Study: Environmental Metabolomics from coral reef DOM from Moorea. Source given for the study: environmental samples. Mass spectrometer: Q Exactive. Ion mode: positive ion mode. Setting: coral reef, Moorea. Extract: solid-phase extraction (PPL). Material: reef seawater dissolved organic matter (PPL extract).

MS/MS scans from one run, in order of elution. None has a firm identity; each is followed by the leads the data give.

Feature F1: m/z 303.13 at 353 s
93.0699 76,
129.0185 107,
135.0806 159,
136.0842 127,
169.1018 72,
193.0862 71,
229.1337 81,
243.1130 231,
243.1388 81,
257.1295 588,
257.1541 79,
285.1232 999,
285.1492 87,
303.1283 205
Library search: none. Formula: undetermined. Fragments with one fitting formula: 135.0806 C9H11O+, 129.0185 C5H5O4+, 93.0699 C7H9+.

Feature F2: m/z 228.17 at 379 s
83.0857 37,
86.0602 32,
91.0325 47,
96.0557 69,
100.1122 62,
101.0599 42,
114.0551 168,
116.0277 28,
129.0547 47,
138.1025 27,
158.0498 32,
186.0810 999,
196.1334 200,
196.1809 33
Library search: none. Formula: undetermined. Fragments with one fitting formula: 114.0551 C5H8NO2+, 100.1122 C6H14N+, 96.0557 C4H6N3+.

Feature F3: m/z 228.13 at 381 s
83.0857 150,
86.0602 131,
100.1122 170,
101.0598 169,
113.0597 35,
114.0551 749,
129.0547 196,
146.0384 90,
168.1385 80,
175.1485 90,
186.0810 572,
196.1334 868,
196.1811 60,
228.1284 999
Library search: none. Formula: undetermined. Fragments with one fitting formula: 168.1385 C10H18NO+, 101.0598 C5H9O2+, 100.1122 C6H14N+, 86.0602 C4H8NO+.

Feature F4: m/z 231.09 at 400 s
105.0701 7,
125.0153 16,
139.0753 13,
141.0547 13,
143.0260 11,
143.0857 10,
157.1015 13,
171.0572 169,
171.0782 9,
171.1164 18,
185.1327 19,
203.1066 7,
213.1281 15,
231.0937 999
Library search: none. Formula: undetermined. Fragments with one fitting formula: 157.1015 C12H13+.

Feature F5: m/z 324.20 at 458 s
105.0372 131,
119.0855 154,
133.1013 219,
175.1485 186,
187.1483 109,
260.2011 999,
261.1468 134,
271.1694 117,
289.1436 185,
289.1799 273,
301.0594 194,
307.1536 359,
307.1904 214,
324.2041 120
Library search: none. Formula: undetermined. Fragments with one fitting formula: 133.1013 C10H13+, 119.0855 C9H11+.

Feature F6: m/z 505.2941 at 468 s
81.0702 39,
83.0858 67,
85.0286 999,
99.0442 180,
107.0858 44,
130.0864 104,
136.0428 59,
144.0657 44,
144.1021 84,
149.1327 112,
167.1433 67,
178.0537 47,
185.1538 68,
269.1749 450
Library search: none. Formula: undetermined. Fragments with one fitting formula: 167.1433 C11H19O+, 149.1327 C11H17+, 144.1021 C7H14NO2+, 130.0864 C6H12NO2+, 99.0442 C5H7O2+, 85.0286 C4H5O2+, 83.0858 C6H11+.

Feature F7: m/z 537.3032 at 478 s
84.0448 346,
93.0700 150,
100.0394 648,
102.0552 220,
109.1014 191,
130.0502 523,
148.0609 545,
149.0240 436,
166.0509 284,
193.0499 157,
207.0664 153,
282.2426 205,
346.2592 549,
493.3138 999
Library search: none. Formula: undetermined. Fragments with one fitting formula: 130.0502 C5H8NO3+, 109.1014 C8H13+, 102.0552 C4H8NO2+, 100.0394 C4H6NO2+, 93.0700 C7H9+, 84.0448 C4H6NO+. Often a marker: 84.0448 (glutamate or glutamine fragment); isomers are possible.

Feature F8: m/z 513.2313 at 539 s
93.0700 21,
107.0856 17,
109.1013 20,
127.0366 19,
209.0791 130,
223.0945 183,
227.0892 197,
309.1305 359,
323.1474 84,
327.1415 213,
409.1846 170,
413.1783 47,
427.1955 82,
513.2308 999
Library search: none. Formula: undetermined. Fragments with one fitting formula: 109.1013 C8H13+, 93.0700 C7H9+.
